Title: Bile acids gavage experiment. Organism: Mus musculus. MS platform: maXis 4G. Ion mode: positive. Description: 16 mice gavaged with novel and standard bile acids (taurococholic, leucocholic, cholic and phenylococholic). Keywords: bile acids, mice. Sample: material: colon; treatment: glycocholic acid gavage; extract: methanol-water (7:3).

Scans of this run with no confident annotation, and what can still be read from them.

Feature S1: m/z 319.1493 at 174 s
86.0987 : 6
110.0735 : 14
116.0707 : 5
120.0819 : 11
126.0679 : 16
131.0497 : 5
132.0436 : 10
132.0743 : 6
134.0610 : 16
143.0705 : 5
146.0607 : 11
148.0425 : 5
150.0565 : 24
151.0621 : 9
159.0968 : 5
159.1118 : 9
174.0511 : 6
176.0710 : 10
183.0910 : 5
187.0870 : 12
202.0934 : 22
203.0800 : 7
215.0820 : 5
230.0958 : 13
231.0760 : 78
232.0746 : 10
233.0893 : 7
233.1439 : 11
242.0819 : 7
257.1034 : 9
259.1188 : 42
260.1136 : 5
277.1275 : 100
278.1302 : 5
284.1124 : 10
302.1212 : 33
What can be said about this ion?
C14H19N6O3+; most likely C14H18N6O3 as [M+H]+. No structure assigned. This scan alone may not settle the call.
Peak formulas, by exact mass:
  m/z 116.0707 C5H10NO2+
  m/z 131.0497 C9H7O+
  m/z 132.0436 C8H6NO+
  m/z 134.0610 C8H8NO+
  m/z 143.0705 C7H11O3+
  m/z 146.0607 C9H8NO+
  m/z 176.0710 C10H10NO2+
  m/z 183.0910 C12H11N2+
  m/z 187.0870 C11H11N2O+
  m/z 202.0934 C6H12N5O3+
  m/z 215.0820 C12H11N2O2+
  m/z 231.0760 C12H11N2O3+ (C2H8N4 lost)
  m/z 232.0746 C14H8N4+•
  m/z 257.1034 C13H13N4O2+ (CH6N2O lost)
  m/z 259.1188 C13H15N4O2+ (CH4N2O lost)
  m/z 260.1136 C12H14N5O2+ (C2H5NO lost)

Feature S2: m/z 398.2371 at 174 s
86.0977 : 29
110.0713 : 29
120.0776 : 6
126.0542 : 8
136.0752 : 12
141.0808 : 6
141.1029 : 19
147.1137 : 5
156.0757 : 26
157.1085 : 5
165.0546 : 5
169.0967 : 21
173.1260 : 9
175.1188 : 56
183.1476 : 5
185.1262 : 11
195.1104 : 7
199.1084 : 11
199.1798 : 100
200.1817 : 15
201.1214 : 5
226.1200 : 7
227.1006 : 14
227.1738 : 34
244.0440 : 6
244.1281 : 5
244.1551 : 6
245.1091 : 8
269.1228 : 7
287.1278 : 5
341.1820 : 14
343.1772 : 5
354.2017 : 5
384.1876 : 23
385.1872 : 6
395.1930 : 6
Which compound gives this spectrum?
By mass alone: 157.1085 C6H13N4O+, 141.1029 C7H13N2O+, 110.0713 C5H8N3+. Commonly read as 110.0713 (histidine immonium), though other structures fit.

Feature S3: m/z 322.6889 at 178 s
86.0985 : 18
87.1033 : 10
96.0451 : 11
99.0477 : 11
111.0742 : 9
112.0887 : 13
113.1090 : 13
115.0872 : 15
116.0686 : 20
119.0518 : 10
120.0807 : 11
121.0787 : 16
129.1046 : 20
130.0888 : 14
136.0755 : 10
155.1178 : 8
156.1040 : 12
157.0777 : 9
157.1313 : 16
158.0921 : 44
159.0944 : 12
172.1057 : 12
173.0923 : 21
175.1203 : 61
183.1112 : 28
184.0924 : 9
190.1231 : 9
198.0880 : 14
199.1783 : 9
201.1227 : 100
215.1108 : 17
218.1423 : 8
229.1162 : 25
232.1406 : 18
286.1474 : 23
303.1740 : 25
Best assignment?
By mass alone: 120.0807 C8H10N+, 115.0872 C5H11N2O+, 96.0451 C5H6NO+.

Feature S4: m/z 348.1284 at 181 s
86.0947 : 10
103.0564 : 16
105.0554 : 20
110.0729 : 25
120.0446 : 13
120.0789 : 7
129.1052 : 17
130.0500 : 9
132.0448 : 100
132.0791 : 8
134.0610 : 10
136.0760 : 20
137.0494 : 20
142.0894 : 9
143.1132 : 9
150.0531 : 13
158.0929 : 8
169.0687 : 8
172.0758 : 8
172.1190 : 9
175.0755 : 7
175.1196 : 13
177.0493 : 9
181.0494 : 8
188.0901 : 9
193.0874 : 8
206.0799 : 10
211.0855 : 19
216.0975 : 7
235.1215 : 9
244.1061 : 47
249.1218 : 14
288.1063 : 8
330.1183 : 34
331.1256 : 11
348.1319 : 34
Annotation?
Candidate ion formulas, none certain: C15H18N5O5+, score 0.48. By mass alone: 172.1190 C6H14N5O+, 136.0760 C8H10NO+, 130.0500 C5H8NO3+, 105.0554 C4H9O3+. Commonly read as 136.0760 (tyrosine immonium), though other structures fit.

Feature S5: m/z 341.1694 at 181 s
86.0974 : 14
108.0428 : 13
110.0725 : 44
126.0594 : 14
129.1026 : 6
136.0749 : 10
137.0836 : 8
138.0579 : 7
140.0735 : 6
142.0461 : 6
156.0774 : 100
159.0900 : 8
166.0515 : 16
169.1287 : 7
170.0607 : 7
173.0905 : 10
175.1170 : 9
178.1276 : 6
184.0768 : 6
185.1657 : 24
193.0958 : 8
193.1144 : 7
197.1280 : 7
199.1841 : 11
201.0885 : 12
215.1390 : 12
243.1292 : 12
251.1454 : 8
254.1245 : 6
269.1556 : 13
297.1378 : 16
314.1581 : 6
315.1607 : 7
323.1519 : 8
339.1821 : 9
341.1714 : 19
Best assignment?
By mass alone: 129.1026 C6H13N2O+.

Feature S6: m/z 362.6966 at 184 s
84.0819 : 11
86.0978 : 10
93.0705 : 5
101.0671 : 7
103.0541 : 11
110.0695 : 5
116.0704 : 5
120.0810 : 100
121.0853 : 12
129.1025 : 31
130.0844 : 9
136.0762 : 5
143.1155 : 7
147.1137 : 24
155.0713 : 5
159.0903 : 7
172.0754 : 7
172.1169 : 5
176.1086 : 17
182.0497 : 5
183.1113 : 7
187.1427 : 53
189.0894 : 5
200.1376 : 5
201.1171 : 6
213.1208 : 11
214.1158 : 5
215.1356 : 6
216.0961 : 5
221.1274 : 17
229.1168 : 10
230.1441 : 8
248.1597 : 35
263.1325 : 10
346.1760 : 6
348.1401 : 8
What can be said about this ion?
By mass alone: 136.0762 C8H10NO+, 129.1025 C6H13N2O+, 120.0810 C8H10N+, 103.0541 C8H7+, 93.0705 C7H9+. Commonly read as 120.0810 (phenylalanine immonium), though other structures fit.

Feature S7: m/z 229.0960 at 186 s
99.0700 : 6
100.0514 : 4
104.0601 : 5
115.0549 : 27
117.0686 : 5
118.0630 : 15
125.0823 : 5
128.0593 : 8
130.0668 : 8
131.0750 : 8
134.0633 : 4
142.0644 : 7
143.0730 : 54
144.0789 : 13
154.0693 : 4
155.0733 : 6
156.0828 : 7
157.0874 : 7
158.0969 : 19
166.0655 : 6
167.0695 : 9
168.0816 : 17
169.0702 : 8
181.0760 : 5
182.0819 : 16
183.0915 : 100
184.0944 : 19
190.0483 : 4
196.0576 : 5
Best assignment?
C13H13N2O2+; most likely C13H12N2O2 as [M+H]+. No structure assigned.
Chance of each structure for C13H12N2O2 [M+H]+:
  CC1=NC(C(=O)O)Cc2c1[nH]c1ccccc21 0.15
  2-(4,9-dihydro-3H-pyrido[3,4-b]indol-1-yl)acetic acid, O=C(O)CC1=NCCc2c1[nH]c1ccccc21 0.03
  something else 0.82
Peak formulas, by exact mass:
  m/z 115.0549 C9H7+
  m/z 142.0644 C10H8N+ (C3H5NO2 lost)
  m/z 143.0730 C10H9N+•
  m/z 158.0969 C11H12N+ (C2HNO2 lost)
  m/z 166.0655 C12H8N+ (CH5NO2 lost)
  m/z 168.0816 C12H10N+ (CH3NO2 lost)
  m/z 181.0760 C12H9N2+ (CH4O2 lost)
  m/z 183.0915 C12H11N2+ (CH2O2 lost)

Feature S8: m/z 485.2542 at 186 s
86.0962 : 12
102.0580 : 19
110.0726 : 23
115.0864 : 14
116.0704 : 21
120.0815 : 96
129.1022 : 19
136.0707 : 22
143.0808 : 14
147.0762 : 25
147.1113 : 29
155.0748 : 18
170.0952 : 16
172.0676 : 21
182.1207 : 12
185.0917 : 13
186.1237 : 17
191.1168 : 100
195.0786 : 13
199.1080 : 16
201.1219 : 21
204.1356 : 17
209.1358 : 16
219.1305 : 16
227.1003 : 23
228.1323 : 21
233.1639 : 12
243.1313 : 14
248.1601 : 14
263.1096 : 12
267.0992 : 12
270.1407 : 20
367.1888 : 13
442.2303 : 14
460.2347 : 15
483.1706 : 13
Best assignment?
By mass alone: 147.0762 C5H11N2O3+, 143.0808 C6H11N2O2+, 129.1022 C6H13N2O+, 120.0815 C8H10N+, 116.0704 C5H10NO2+, 115.0864 C5H11N2O+, 86.0962 C5H12N+. Commonly read as 120.0815 (phenylalanine immonium), though other structures fit.

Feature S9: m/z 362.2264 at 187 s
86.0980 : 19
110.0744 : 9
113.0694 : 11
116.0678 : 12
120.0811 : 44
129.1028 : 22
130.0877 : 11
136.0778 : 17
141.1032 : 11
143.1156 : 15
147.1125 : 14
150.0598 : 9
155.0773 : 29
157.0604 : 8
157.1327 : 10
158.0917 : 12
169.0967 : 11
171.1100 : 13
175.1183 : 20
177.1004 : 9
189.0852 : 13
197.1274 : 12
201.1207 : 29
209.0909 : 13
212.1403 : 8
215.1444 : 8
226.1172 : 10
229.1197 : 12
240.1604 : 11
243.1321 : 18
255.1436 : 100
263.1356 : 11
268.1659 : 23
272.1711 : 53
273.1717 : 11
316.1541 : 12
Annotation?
By mass alone: 158.0917 C6H12N3O2+, 157.0604 C6H9N2O3+, 147.1125 C6H15N2O2+, 129.1028 C6H13N2O+, 120.0811 C8H10N+. Commonly read as 120.0811 (phenylalanine immonium), though other structures fit.

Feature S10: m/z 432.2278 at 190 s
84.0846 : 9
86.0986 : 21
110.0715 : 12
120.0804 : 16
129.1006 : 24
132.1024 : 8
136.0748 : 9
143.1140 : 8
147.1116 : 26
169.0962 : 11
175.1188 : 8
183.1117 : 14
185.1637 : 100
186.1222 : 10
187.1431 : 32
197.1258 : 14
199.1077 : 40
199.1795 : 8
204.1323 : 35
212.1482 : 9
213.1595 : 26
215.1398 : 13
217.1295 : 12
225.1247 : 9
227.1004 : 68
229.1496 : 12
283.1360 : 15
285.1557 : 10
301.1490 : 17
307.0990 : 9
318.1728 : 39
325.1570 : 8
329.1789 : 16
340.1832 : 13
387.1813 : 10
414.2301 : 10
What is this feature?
Losses from the precursor: C8H13NO5 to 229.1496. By mass alone: 132.1024 C6H14NO2+, 120.0804 C8H10N+. Commonly read as 120.0804 (phenylalanine immonium), though other structures fit.

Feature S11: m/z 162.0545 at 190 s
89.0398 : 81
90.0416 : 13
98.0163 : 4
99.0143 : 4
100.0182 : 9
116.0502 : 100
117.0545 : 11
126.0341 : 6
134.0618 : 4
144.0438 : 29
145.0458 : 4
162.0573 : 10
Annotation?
C9H8NO2+; most likely C9H7NO2 as [M+H]+. No structure assigned. This scan alone may not settle the call.
Chance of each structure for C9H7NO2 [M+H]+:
  2,8-Quinolinediol, O=c1ccc2cccc(O)c2[nH]1 0.07
  Jineol, Oc1cnc2c(O)cccc2c1 0.03
  something else 0.90
Peak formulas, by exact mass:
  m/z 116.0502 C8H6N+ (CH2O2 lost)
  m/z 144.0438 C9H6NO+ (H2O lost)

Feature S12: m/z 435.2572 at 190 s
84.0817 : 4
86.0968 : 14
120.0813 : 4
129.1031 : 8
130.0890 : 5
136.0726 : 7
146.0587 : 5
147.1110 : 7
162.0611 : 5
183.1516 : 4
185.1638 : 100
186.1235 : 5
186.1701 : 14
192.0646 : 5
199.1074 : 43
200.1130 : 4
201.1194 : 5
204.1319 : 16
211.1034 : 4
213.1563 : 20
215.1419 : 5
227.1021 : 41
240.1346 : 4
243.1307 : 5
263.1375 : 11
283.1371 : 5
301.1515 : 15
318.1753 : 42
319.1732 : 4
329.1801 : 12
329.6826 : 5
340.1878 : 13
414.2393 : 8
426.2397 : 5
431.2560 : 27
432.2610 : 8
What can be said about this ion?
Best ion formula, uncertain: C22H35N4O5+. This spectrum alone may not be enough to confirm it.

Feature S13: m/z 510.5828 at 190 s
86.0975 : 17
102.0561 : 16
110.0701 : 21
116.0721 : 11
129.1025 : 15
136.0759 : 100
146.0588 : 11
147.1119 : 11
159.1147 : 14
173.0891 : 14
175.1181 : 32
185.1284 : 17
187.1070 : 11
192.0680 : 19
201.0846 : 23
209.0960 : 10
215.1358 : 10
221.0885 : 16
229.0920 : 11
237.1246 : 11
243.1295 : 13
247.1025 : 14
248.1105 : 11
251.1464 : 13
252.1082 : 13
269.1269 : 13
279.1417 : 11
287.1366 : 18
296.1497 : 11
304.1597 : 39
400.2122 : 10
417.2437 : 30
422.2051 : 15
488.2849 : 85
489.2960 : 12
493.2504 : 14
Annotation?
By mass alone: 136.0759 C8H10NO+, 129.1025 C6H13N2O+. Commonly read as 136.0759 (tyrosine immonium), though other structures fit.

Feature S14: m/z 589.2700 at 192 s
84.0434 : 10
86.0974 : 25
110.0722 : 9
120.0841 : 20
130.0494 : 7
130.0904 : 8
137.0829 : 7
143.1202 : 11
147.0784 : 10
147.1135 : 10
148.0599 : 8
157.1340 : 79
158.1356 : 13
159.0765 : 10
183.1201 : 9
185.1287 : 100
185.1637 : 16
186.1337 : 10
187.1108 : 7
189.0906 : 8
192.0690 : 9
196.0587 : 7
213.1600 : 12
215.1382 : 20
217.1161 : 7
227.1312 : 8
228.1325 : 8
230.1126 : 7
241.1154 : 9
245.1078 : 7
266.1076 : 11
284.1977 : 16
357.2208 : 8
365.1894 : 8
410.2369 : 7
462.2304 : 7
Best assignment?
By mass alone: 159.0765 C6H11N2O3+, 157.1340 C8H17N2O+, 130.0494 C5H8NO3+.

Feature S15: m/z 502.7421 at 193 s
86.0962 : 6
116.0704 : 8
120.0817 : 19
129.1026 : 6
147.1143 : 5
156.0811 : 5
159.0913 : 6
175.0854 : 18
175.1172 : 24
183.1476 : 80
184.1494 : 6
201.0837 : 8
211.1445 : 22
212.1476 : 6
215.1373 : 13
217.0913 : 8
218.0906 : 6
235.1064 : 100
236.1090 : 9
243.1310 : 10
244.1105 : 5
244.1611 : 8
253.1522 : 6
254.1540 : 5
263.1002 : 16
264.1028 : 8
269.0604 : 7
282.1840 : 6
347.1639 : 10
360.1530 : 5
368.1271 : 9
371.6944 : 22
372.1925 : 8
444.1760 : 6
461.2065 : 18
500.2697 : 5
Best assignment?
By mass alone: 159.0913 C10H11N2+, 129.1026 C6H13N2O+, 116.0704 C5H10NO2+, 86.0962 C5H12N+.

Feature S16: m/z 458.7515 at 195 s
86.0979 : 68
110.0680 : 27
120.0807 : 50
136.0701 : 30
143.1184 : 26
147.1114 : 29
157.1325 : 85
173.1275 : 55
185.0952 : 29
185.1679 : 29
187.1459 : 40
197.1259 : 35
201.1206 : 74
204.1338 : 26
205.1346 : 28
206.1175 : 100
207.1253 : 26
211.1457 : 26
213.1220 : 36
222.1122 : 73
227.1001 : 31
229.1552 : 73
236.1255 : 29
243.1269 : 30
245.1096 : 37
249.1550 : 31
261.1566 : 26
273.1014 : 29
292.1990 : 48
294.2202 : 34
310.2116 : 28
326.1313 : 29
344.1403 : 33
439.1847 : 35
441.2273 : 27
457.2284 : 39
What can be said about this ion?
By mass alone: 143.1184 C7H15N2O+, 120.0807 C8H10N+. Commonly read as 120.0807 (phenylalanine immonium), though other structures fit.
